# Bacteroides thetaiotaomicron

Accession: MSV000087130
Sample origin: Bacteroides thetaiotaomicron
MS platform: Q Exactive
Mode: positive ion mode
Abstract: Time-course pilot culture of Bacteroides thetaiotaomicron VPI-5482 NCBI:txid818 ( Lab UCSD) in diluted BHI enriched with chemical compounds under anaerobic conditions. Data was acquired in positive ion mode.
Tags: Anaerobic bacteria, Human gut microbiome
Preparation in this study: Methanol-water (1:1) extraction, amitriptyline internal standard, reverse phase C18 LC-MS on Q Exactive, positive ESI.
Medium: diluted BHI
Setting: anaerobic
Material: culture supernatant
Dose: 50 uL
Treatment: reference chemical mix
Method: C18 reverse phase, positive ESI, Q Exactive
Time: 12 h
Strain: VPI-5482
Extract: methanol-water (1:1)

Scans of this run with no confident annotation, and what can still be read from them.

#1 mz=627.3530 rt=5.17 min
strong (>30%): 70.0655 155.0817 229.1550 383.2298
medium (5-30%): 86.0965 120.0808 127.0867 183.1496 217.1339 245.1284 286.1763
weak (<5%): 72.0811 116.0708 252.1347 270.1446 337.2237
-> Likely Isoleucine, L-prolyl-phenylalanyl-prolylglycyl-prolyl-, CCC(C)C(NC(=O)C1CCCN1C(=O)CNC(=O)C1CCCN1C(=O)C(Cc1ccccc1)NC(=O)C1CCCN1)C(=O)O or a close isomer (C32H46N6O7, [M+H]+). Class: Polypeptides.
Structure candidates for C32H46N6O7 [M+H]+, most likely first: Isoleucine, L-prolyl-phenylalanyl-prolylglycyl-prolyl-, CCC(C)C(NC(=O)C1CCCN1C(=O)CNC(=O)C1CCCN1C(=O)C(Cc1ccccc1)NC(=O)C1CCCN1)C(=O)O, p=0.74; none of these, p=0.26
Peak assignments: m/z 70.0655 C4H8N+; m/z 86.0965 C5H12N+; m/z 120.0808 C8H10N+; m/z 127.0867 C6H11N2O+; m/z 155.0817 C7H11N2O2+; m/z 183.1496 C10H19N2O+; m/z 217.1339 C13H17N2O+; m/z 229.1550 C11H21N2O3+; m/z 245.1284 C14H17N2O2+; m/z 286.1763 C13H24N3O4+; m/z 383.2298 C18H31N4O5+

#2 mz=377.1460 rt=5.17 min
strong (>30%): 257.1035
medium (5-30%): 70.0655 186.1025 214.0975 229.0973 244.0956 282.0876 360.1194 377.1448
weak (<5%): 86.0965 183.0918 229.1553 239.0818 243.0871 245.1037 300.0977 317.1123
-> Likely Riboflavin, Cc1cc2nc3c(=O)[nH]c(=O)nc-3n(CC(O)C(O)C(O)CO)c2cc1C (C17H20N4O6, [M+H]+). Class: Pteridines and derivatives.
Structure candidates for C17H20N4O6 [M+H]+, most likely first: Riboflavin, Cc1cc2nc3c(=O)[nH]c(=O)nc-3n(CC(O)C(O)C(O)CO)c2cc1C, p=0.81; none of these, p=0.19
Peak assignments: m/z 70.0655 C4H8N+; m/z 186.1025 C11H12N3+; m/z 214.0975 C12H12N3O+; m/z 229.0973 C13H13N2O2+; m/z 244.0956 C12H12N4O2+•; m/z 257.1035 C13H13N4O2+ from *Cn1c2nc(=O)[nH]c(=O)c-2nc2cc(C)c(C)cc21; m/z 282.0876 C15H12N3O3+ (C2H9NO3 lost); m/z 360.1194 C17H18N3O6+ (NH3 lost); m/z 377.1448 precursor

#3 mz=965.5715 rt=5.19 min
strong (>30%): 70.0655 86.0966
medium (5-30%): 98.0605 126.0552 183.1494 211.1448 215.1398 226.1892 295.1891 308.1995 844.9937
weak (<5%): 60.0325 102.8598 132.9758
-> Best ion formula, uncertain: C45H77N10O13+.
Structure candidates for C45H76N10O13 [M+H]+, most likely first: CCC(C)C(N)C(=O)N1CCCC1C(=O)N1CCCC1C(=O)NC(CC(C)C)C(=O)NC(C(=O)NC(CCC(N)=O)C(=O)NC(C(=O)N1CCCC1C(=O)NC(C(=O)O)C(C)C)C(C)O)C(C)O, p=0.12; none of these, p=0.88
Peak assignments: m/z 70.0655 C4H8N+; m/z 86.0966 C5H12N+; m/z 98.0605 C5H8NO+; m/z 126.0552 C6H8NO2+; m/z 183.1494 C10H19N2O+; m/z 211.1448 C11H19N2O2+; m/z 215.1398 C10H19N2O3+

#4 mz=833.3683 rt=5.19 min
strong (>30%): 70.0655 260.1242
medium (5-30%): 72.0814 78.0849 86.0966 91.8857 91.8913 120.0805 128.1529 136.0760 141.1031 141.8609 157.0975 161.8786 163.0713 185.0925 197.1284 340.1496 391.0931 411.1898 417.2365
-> The ion is C37H53N8O14+. Class: Polypeptides. A better scan would help confirm this.
Peak assignments: m/z 70.0655 C4H8N+; m/z 72.0814 C4H10N+; m/z 86.0966 C5H12N+; m/z 120.0805 C8H10N+; m/z 136.0760 C8H10NO+; m/z 141.1031 C7H13N2O+; m/z 157.0975 C7H13N2O2+; m/z 163.0713 C5H11N2O4+; m/z 185.0925 C8H13N2O3+; m/z 197.1284 C10H17N2O2+; m/z 260.1242 C10H18N3O5+; m/z 411.1898 C19H23N8O3+; m/z 417.2365 C19H29N8O3+

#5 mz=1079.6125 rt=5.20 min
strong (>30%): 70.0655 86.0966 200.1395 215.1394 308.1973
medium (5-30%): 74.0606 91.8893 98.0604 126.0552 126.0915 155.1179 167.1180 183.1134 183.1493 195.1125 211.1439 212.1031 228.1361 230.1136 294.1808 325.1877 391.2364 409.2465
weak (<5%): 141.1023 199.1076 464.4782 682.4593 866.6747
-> [M+H]+ of C49H82N12O15; a weak lead is CCC(C)C(NC(=O)C(N)CC(N)=O)C(=O)N1CCCC1C(=O)N1CCCC1C(=O)NC(CC(C)C)C(=O)NC(C(=O)NC(CCC(N)=O)C(=O)NC(C(=O)N1CCCC1C(=O)NC(C(=O)O)C(C)C)C(C)O)C(C)O or something close to it.
Structure candidates for C49H82N12O15 [M+H]+, most likely first: CCC(C)C(NC(=O)C(N)CC(N)=O)C(=O)N1CCCC1C(=O)N1CCCC1C(=O)NC(CC(C)C)C(=O)NC(C(=O)NC(CCC(N)=O)C(=O)NC(C(=O)N1CCCC1C(=O)NC(C(=O)O)C(C)C)C(C)O)C(C)O, p=0.25; none of these, p=0.75
Peak assignments: m/z 70.0655 C4H8N+; m/z 74.0606 C3H8NO+; m/z 86.0966 C5H12N+; m/z 98.0604 C5H8NO+; m/z 126.0552 C6H8NO2+; m/z 126.0915 C7H12NO+; m/z 141.1023 C7H13N2O+; m/z 155.1179 C8H15N2O+; m/z 167.1180 C9H15N2O+; m/z 183.1134 C9H15N2O2+; m/z 183.1493 C10H19N2O+; m/z 195.1125 C10H15N2O2+; m/z 199.1076 C9H15N2O3+; m/z 200.1395 C9H18N3O2+; m/z 211.1439 C11H19N2O2+; m/z 212.1031 C9H14N3O3+; m/z 215.1394 C10H19N2O3+; m/z 230.1136 C9H16N3O4+; m/z 294.1808 C15H24N3O3+; m/z 308.1973 C16H26N3O3+

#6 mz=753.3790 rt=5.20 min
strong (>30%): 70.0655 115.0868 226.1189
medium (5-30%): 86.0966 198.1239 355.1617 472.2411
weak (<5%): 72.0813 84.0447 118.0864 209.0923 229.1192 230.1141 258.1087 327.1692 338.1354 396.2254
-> Ion C33H53N8O12+, likely [M+H]+ of C33H52N8O12; structure open. Class: Polypeptides.
Structure candidates for C33H52N8O12 [M+H]+, most likely first: CC(C)CC(NC(=O)CNC(=O)C1CCC(=O)N1)C(=O)N1CCCC1C(=O)NC(CCC(N)=O)C(=O)NC(CCC(=O)O)C(=O)NC(C(=O)O)C(C)C (in silico), p=0.06; CCC(C)C(NC(=O)CNC(=O)C1CCC(=O)N1)C(=O)N1CCCC1C(=O)NC(CCC(N)=O)C(=O)NC(CCC(=O)O)C(=O)NC(C(=O)O)C(C)C (in silico), p=0.04; none of these, p=0.90
Peak assignments: m/z 70.0655 C4H8N+; m/z 86.0966 C5H12N+; m/z 115.0868 C5H11N2O+; m/z 118.0864 C5H12NO2+; m/z 198.1239 C9H16N3O2+; m/z 226.1189 C10H16N3O3+

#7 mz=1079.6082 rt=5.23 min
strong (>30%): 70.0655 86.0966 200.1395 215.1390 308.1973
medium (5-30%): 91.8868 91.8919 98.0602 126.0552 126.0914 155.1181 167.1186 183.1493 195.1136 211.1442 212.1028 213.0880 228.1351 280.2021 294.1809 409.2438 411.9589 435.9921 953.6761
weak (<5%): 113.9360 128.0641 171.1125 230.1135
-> [M+H]+ of C49H82N12O15; a weak lead is CCC(C)C(NC(=O)C(N)CC(N)=O)C(=O)N1CCCC1C(=O)N1CCCC1C(=O)NC(CC(C)C)C(=O)NC(C(=O)NC(CCC(N)=O)C(=O)NC(C(=O)N1CCCC1C(=O)NC(C(=O)O)C(C)C)C(C)O)C(C)O or something close to it.
Structure candidates for C49H82N12O15 [M+H]+, most likely first: CCC(C)C(NC(=O)C(N)CC(N)=O)C(=O)N1CCCC1C(=O)N1CCCC1C(=O)NC(CC(C)C)C(=O)NC(C(=O)NC(CCC(N)=O)C(=O)NC(C(=O)N1CCCC1C(=O)NC(C(=O)O)C(C)C)C(C)O)C(C)O, p=0.25; none of these, p=0.75
Peak assignments: m/z 70.0655 C4H8N+; m/z 86.0966 C5H12N+; m/z 98.0602 C5H8NO+; m/z 126.0552 C6H8NO2+; m/z 126.0914 C7H12NO+; m/z 155.1181 C8H15N2O+; m/z 167.1186 C9H15N2O+; m/z 171.1125 C8H15N2O2+; m/z 183.1493 C10H19N2O+; m/z 195.1136 C10H15N2O2+; m/z 200.1395 C9H18N3O2+; m/z 211.1442 C11H19N2O2+; m/z 212.1028 C9H14N3O3+; m/z 215.1390 C10H19N2O3+; m/z 228.1351 C10H18N3O3+; m/z 230.1135 C9H16N3O4+; m/z 280.2021 C15H26N3O2+; m/z 294.1809 C15H24N3O3+; m/z 308.1973 C16H26N3O3+

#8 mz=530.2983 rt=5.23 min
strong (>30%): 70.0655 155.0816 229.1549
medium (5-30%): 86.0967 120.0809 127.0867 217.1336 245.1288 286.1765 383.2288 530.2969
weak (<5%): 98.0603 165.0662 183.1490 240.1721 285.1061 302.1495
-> [M+H]+ of C27H39N5O6; a weak lead is CCC(C)C(NC(=O)C1CCCN1C(=O)CNC(=O)C1CCCN1C(=O)C(N)Cc1ccccc1)C(=O)O or something close to it. Class: Polypeptides.
Structure candidates for C27H39N5O6 [M+H]+, most likely first: CCC(C)C(NC(=O)C1CCCN1C(=O)CNC(=O)C1CCCN1C(=O)C(N)Cc1ccccc1)C(=O)O, p=0.40; CC(C)CC(NC(=O)C1CCCN1C(=O)CNC(=O)C1CCCN1C(=O)C(N)Cc1ccccc1)C(=O)O (in silico), p=0.04; none of these, p=0.56
Peak assignments: m/z 70.0655 C4H8N+; m/z 86.0967 C5H12N+; m/z 120.0809 C8H10N+; m/z 127.0867 C6H11N2O+; m/z 155.0816 C7H11N2O2+; m/z 217.1336 C13H17N2O+; m/z 229.1549 C11H21N2O3+; m/z 245.1288 C14H17N2O2+; m/z 286.1765 C13H24N3O4+; m/z 383.2288 C18H31N4O5+; m/z 530.2969 precursor

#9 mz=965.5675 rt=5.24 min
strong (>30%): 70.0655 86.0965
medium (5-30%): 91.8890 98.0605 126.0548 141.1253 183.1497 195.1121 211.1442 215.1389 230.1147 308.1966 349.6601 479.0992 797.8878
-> Best ion formula, uncertain: C45H77N10O13+.
Structure candidates for C45H76N10O13 [M+H]+, most likely first: CCC(C)C(N)C(=O)N1CCCC1C(=O)N1CCCC1C(=O)NC(CC(C)C)C(=O)NC(C(=O)NC(CCC(N)=O)C(=O)NC(C(=O)N1CCCC1C(=O)NC(C(=O)O)C(C)C)C(C)O)C(C)O, p=0.12; none of these, p=0.88
Peak assignments: m/z 70.0655 C4H8N+; m/z 86.0965 C5H12N+; m/z 98.0605 C5H8NO+; m/z 126.0548 C6H8NO2+; m/z 183.1497 C10H19N2O+; m/z 195.1121 C10H15N2O2+; m/z 211.1442 C11H19N2O2+; m/z 215.1389 C10H19N2O3+; m/z 308.1966 C16H26N3O3+

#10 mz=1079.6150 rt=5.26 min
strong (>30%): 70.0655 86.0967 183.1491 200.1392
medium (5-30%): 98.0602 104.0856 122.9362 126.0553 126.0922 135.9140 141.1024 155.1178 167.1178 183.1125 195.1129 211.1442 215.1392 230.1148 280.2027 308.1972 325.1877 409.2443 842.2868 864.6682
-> [M+H]+ of C49H82N12O15; a weak lead is CCC(C)C(NC(=O)C(N)CC(N)=O)C(=O)N1CCCC1C(=O)N1CCCC1C(=O)NC(CC(C)C)C(=O)NC(C(=O)NC(CCC(N)=O)C(=O)NC(C(=O)N1CCCC1C(=O)NC(C(=O)O)C(C)C)C(C)O)C(C)O or something close to it.
Structure candidates for C49H82N12O15 [M+H]+, most likely first: CCC(C)C(NC(=O)C(N)CC(N)=O)C(=O)N1CCCC1C(=O)N1CCCC1C(=O)NC(CC(C)C)C(=O)NC(C(=O)NC(CCC(N)=O)C(=O)NC(C(=O)N1CCCC1C(=O)NC(C(=O)O)C(C)C)C(C)O)C(C)O, p=0.25; none of these, p=0.75
Peak assignments: m/z 70.0655 C4H8N+; m/z 86.0967 C5H12N+; m/z 98.0602 C5H8NO+; m/z 126.0553 C6H8NO2+; m/z 126.0922 C7H12NO+; m/z 141.1024 C7H13N2O+; m/z 155.1178 C8H15N2O+; m/z 167.1178 C9H15N2O+; m/z 183.1125 C9H15N2O2+; m/z 183.1491 C10H19N2O+; m/z 195.1129 C10H15N2O2+; m/z 200.1392 C9H18N3O2+; m/z 211.1442 C11H19N2O2+; m/z 215.1392 C10H19N2O3+; m/z 230.1148 C10H12N7+; m/z 280.2027 C15H26N3O2+; m/z 308.1972 C16H26N3O3+

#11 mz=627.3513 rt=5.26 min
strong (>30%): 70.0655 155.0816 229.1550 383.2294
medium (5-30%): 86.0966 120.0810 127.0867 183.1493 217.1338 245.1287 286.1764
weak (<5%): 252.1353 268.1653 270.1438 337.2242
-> Likely Isoleucine, L-prolyl-phenylalanyl-prolylglycyl-prolyl-, CCC(C)C(NC(=O)C1CCCN1C(=O)CNC(=O)C1CCCN1C(=O)C(Cc1ccccc1)NC(=O)C1CCCN1)C(=O)O or a close isomer (C32H46N6O7, [M+H]+). Class: Polypeptides.
Structure candidates for C32H46N6O7 [M+H]+, most likely first: Isoleucine, L-prolyl-phenylalanyl-prolylglycyl-prolyl-, CCC(C)C(NC(=O)C1CCCN1C(=O)CNC(=O)C1CCCN1C(=O)C(Cc1ccccc1)NC(=O)C1CCCN1)C(=O)O, p=0.74; none of these, p=0.26
Peak assignments: m/z 70.0655 C4H8N+; m/z 86.0966 C5H12N+; m/z 120.0810 C8H10N+; m/z 127.0867 C6H11N2O+; m/z 155.0816 C7H11N2O2+; m/z 183.1493 C10H19N2O+; m/z 217.1338 C13H17N2O+; m/z 229.1550 C11H21N2O3+; m/z 245.1287 C14H17N2O2+; m/z 286.1764 C13H24N3O4+; m/z 337.2242 C17H29N4O3+; m/z 383.2294 C18H31N4O5+

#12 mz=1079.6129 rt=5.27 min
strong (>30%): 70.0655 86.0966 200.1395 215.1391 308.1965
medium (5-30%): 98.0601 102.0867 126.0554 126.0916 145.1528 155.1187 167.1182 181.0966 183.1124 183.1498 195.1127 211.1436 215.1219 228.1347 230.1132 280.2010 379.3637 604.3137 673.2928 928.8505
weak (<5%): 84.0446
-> [M+H]+ of C49H82N12O15; a weak lead is CCC(C)C(NC(=O)C(N)CC(N)=O)C(=O)N1CCCC1C(=O)N1CCCC1C(=O)NC(CC(C)C)C(=O)NC(C(=O)NC(CCC(N)=O)C(=O)NC(C(=O)N1CCCC1C(=O)NC(C(=O)O)C(C)C)C(C)O)C(C)O or something close to it.
Structure candidates for C49H82N12O15 [M+H]+, most likely first: CCC(C)C(NC(=O)C(N)CC(N)=O)C(=O)N1CCCC1C(=O)N1CCCC1C(=O)NC(CC(C)C)C(=O)NC(C(=O)NC(CCC(N)=O)C(=O)NC(C(=O)N1CCCC1C(=O)NC(C(=O)O)C(C)C)C(C)O)C(C)O, p=0.25; none of these, p=0.75
Peak assignments: m/z 70.0655 C4H8N+; m/z 84.0446 C4H6NO+; m/z 86.0966 C5H12N+; m/z 98.0601 C5H8NO+; m/z 126.0554 C6H8NO2+; m/z 126.0916 C7H12NO+; m/z 155.1187 C8H15N2O+; m/z 167.1182 C9H15N2O+; m/z 181.0966 C9H13N2O2+; m/z 183.1124 C9H15N2O2+; m/z 183.1498 C10H19N2O+; m/z 195.1127 C10H15N2O2+; m/z 200.1395 C9H18N3O2+; m/z 211.1436 C11H19N2O2+; m/z 215.1391 C10H19N2O3+; m/z 228.1347 C10H18N3O3+; m/z 230.1132 C9H16N3O4+; m/z 280.2010 C13H24N6O+•; m/z 308.1965 C16H26N3O3+

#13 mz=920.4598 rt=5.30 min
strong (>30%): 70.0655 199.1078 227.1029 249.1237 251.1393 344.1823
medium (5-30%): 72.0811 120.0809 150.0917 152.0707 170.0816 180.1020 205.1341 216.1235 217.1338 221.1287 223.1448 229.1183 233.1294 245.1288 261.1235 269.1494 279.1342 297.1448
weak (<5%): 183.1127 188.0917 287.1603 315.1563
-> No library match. No formula scored well. Small ions: 170.0816 C8H12NO3+, 152.0707 C8H10NO2+, 150.0917 C9H12NO+, 120.0809 C8H10N+, 72.0811 C4H10N+, 70.0655 C4H8N+.

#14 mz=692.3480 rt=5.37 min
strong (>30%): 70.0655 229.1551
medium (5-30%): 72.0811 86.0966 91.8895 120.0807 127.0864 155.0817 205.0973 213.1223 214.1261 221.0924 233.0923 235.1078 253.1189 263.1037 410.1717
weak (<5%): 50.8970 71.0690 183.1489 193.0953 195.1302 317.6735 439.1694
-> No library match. No formula scored well. Small ions: 155.0817 C7H11N2O2+, 127.0864 C6H11N2O+, 120.0807 C8H10N+, 86.0966 C5H12N+, 72.0811 C4H10N+, 70.0655 C4H8N+.

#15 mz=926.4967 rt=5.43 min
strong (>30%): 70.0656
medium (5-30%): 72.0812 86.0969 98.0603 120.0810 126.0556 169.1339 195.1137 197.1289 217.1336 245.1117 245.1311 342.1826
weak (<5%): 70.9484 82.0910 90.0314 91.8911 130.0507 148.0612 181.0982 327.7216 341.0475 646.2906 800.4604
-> [M+H]+ of C45H67N9O12; a weak lead is CCC(C)C(NC(=O)C(Cc1ccccc1)NC(=O)C1CCCN1C(=O)C1CCCN1C(=O)C(N)C(C)C)C(=O)NC(CCC(N)=O)C(=O)N1CCCC1C(=O)NC(CCC(=O)O)C(=O)O or something close to it.
Structure candidates for C45H67N9O12 [M+H]+, most likely first: CCC(C)C(NC(=O)C(Cc1ccccc1)NC(=O)C1CCCN1C(=O)C1CCCN1C(=O)C(N)C(C)C)C(=O)NC(CCC(N)=O)C(=O)N1CCCC1C(=O)NC(CCC(=O)O)C(=O)O, p=0.15; CC(C)CC(NC(=O)C(Cc1ccccc1)NC(=O)C1CCCN1C(=O)C1CCCN1C(=O)C(N)C(C)C)C(=O)NC(CCC(N)=O)C(=O)N1CCCC1C(=O)NC(CCC(=O)O)C(=O)O (in silico), p=0.04; none of these, p=0.81
Peak assignments: m/z 70.0656 C4H8N+; m/z 72.0812 C4H10N+; m/z 86.0969 C5H12N+; m/z 98.0603 C5H8NO+; m/z 120.0810 C8H10N+; m/z 126.0556 C6H8NO2+; m/z 169.1339 C9H17N2O+; m/z 195.1137 C10H15N2O2+; m/z 197.1289 C10H17N2O2+; m/z 217.1336 C13H17N2O+
